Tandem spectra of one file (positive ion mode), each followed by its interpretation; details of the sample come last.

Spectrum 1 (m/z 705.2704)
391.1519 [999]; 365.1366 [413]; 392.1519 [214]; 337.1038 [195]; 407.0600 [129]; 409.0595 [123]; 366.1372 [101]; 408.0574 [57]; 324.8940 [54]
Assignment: Candidate ion formulas, none certain: C35H45O15+ (score 0.11, explains 94%). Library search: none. Observed at 382 s.

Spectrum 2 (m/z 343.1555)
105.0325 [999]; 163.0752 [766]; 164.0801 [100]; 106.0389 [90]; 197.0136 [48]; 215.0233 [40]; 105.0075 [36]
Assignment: [M+H]+ of C20H22O5; best candidate, uncertain: Di(propylene glycol) dibenzoate, CC(COCC(C)OC(=O)c1ccccc1)OC(=O)c1ccccc1. Class: Benzene and substituted derivatives. Observed at 303 s.
Ranked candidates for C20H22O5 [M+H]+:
  0.60 Di(propylene glycol) dibenzoate, CC(COCC(C)OC(=O)c1ccccc1)OC(=O)c1ccccc1
  0.11 2-(2-benzoyloxypropoxy)propyl benzoate, CC(COC(=O)c1ccccc1)OCC(C)OC(=O)c1ccccc1
  0.10 3-(3-benzoyloxypropoxy)propyl benzoate, O=C(OCCCOCCCOC(=O)c1ccccc1)c1ccccc1
  0.09 2-(1-benzoyloxypropan-2-yloxy)propyl benzoate, CC(COC(=O)c1ccccc1)OC(C)COC(=O)c1ccccc1
  0.10 other
Peak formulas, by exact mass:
  163.0752: C10H11O2+
  105.0325: C7H5O+

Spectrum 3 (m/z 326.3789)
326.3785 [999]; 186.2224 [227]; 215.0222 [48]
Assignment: [M]+ of C22H48N; probably Didecyl-dimethylammonium, CCCCCCCCCC[N+](C)(C)CCCCCCCCCC or a near isomer. Class: Organonitrogen compounds. A better scan would help confirm this. Observed at 463 s.
Ranked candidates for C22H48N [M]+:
  0.43 Didecyl-dimethylammonium, CCCCCCCCCC[N+](C)(C)CCCCCCCCCC
  0.57 other
Peak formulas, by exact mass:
  326.3785: C22H48N+ precursor
  186.2224: C12H28N+

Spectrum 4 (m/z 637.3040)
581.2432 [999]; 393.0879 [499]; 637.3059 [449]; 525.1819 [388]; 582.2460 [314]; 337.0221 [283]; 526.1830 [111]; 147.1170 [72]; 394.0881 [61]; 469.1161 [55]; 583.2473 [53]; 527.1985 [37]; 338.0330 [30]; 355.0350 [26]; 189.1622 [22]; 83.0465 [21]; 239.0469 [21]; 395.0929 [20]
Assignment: Best ion formula, uncertain: C33H51O8P2+. Observed at 497 s.
Peak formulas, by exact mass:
  637.3059: C33H51O8P2+ precursor
  581.2432: C29H43O8P2+ (loss of C4H8)
  525.1819: C25H35O8P2+
  469.1161: C21H27O8P2+
  393.0879: C15H23O8P2+
  147.1170: C11H15+

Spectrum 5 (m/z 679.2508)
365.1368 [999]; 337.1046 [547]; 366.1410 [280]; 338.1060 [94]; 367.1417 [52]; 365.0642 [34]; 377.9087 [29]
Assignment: Likely formula C19H20O5 ([2M+Na]+, ion C38H40NaO10+). Another ion of the same compound would help confirm this. Observed at 389 s.

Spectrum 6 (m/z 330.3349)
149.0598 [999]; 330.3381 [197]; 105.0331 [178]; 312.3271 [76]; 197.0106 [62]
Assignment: The ion is C20H44NO2+. Observed at 404 s.

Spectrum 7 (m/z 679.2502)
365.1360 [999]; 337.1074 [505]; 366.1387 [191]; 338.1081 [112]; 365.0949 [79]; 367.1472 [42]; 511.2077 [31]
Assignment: Candidate ion formulas, none certain: C29H43O18+ (score 0.09, explains 100%). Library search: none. Observed at 462 s.

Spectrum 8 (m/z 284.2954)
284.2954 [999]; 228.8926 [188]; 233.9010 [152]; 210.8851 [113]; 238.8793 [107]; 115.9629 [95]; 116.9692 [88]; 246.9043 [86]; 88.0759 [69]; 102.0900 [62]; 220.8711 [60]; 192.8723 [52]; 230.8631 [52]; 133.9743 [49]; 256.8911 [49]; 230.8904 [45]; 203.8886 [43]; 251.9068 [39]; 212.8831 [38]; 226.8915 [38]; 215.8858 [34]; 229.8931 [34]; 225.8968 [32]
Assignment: Reads as inorganic or metal-containing ion. Observed at 508 s.

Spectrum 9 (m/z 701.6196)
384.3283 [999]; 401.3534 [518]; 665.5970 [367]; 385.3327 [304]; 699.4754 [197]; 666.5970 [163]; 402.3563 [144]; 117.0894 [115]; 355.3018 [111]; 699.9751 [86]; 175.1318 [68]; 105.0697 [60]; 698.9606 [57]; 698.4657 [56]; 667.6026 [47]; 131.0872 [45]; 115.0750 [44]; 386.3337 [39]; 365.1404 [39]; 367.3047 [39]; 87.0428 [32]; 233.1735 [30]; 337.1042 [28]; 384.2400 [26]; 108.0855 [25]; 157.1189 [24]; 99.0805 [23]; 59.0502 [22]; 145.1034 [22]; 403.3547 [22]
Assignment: Best ion formula, uncertain: C44H81N2O4+. Observed at 544 s.
Ranked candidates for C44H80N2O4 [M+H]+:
  0.28 CCCCCCC(O)CCCCCCCCCCC(=O)NCc1cccc(CNC(=O)CCCCCCCCCCC(O)CCCCCC)c1
  0.17 CCCCCCC(O)CCCCCCCCCCC(=O)NCc1ccc(CNC(=O)CCCCCCCCCCC(O)CCCCCC)cc1
  0.03 CCCCCCCC(O)CCCCCCCCCC(=O)NCc1cccc(CNC(=O)CCCCCCCCCC(O)CCCCCCC)c1
  0.52 other
Peak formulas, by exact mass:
  665.5970: C44H77N2O2+ (loss of 2 H2O)
  401.3534: C26H45N2O+
  384.3283: C26H42NO+
  355.3018: C25H39O+
  175.1318: C9H19O3+
  131.0872: C10H11+
  117.0894: C6H13O2+
  115.0750: C6H11O2+
  105.0697: C8H9+

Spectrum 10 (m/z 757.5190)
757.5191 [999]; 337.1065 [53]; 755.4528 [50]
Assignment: Best ion formula, uncertain: C43H75NaO7P+. Another ion of the same compound would help confirm this. Observed at 564 s.

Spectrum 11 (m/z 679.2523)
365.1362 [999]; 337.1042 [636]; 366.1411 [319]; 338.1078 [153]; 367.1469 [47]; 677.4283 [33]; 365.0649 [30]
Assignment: Candidate ion formulas, none certain: C40H39O10+ (score 0.16, explains 95%). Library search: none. Observed at 525 s.

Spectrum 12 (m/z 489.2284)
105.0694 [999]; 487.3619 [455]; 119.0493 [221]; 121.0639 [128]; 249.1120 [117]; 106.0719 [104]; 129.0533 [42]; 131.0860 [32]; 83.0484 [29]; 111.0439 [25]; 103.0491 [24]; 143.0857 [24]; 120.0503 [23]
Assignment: Best ion formula, uncertain: C30H33O6+. Another ion of the same compound would help confirm this. Observed at 459 s.
Peak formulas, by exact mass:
  249.1120: C14H17O4+
  129.0533: C6H9O3+
  121.0639: C8H9O+
  119.0493: C8H7O+
  105.0694: C8H9+

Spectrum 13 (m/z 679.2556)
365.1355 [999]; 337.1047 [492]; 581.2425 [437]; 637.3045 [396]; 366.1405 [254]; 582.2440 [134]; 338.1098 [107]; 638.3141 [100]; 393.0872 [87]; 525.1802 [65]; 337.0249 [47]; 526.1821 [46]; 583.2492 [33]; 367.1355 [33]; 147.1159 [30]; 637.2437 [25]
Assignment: Candidate ion formulas, none certain: C33H43O15+ (score 0.12, explains 85%). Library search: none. Observed at 496 s.

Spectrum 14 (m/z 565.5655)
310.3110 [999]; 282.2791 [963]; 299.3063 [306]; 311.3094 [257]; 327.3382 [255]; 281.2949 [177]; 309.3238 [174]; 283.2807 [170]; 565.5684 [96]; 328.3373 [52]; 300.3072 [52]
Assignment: [M+H]+ of C36H72N2O2; probably N-[2-(hexadecanoylamino)ethyl]octadecanamide, CCCCCCCCCCCCCCCCCC(=O)NCCNC(=O)CCCCCCCCCCCCCCC or a near isomer. Class: Fatty Acyls. Observed at 545 s.
Ranked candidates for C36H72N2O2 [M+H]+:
  0.73 N-[2-(hexadecanoylamino)ethyl]octadecanamide, CCCCCCCCCCCCCCCCCC(=O)NCCNC(=O)CCCCCCCCCCCCCCC
  0.27 other
Peak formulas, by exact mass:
  565.5684: C36H73N2O2+ precursor
  327.3382: C20H43N2O+
  311.3094: C19H39N2O+
  310.3110: C20H40NO+
  309.3238: C20H41N2+
  299.3063: C18H39N2O+
  282.2791: C18H36NO+
  281.2949: C18H37N2+

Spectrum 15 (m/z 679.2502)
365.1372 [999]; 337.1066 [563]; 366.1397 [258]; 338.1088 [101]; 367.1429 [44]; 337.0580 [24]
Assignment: Candidate ion formulas, none certain: C29H43O18+ (score 0.10, explains 100%). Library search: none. Observed at 356 s.

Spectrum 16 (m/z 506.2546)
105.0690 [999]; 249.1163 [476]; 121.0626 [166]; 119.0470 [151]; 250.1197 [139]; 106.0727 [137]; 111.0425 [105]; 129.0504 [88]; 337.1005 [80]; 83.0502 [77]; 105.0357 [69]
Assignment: Best ion formula, uncertain: C30H36NO6+. Observed at 460 s.
Peak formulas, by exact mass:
  111.0425: C6H7O2+
  105.0690: C8H9+
  83.0502: C5H7O+

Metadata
MS platform: maXis
Study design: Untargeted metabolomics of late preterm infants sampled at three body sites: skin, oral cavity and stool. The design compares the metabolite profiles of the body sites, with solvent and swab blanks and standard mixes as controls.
Run type: blank
Method: C18 RP-UPLC maXis Impact positive mode
